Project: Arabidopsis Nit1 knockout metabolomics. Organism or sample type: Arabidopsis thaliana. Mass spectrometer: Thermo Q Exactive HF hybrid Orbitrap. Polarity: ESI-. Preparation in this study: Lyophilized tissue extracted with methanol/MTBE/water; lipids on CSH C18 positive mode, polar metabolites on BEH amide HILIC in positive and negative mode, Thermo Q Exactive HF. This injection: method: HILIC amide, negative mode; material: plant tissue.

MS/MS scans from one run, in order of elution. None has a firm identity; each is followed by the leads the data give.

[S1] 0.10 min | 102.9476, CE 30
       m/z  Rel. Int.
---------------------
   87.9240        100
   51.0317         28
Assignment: Reads as inorganic or metal-containing ion. A better scan would help confirm this. Estimated probability 0.78.

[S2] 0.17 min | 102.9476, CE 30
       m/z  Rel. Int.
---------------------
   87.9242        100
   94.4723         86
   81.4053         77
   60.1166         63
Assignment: Reads as inorganic or metal-containing ion. A better scan would help confirm this. Estimated probability 0.78.

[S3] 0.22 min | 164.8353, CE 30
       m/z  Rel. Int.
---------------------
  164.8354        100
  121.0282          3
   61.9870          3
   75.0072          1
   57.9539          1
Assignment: Reads as inorganic or metal-containing ion. A better scan would help confirm this. Estimated probability 0.73.

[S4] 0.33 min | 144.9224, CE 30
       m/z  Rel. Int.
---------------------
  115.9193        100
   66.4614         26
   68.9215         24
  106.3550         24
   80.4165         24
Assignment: Reads as inorganic or metal-containing ion. Estimated probability 0.80.

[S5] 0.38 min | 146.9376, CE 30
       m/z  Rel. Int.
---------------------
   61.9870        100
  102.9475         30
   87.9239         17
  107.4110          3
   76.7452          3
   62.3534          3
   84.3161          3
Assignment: Reads as inorganic or metal-containing ion. Estimated probability 0.80. The spectrum may be mixed.

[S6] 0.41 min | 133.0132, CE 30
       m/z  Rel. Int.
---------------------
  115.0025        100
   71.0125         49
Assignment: Mass differences fit H2O to 115.0025. Composition C4H5O5-; not identified further. Estimated probability 0.92. The spectrum may be mixed.

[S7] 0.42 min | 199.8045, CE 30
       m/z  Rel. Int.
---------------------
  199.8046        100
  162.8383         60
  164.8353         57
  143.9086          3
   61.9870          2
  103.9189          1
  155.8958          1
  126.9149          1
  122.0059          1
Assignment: Reads as inorganic or metal-containing ion. A better scan would help confirm this. Estimated probability 0.78.

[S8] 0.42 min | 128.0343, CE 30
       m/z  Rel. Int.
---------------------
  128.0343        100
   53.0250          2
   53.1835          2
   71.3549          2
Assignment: Best ion formula, uncertain: C5H6NO3-. A better scan would help confirm this.
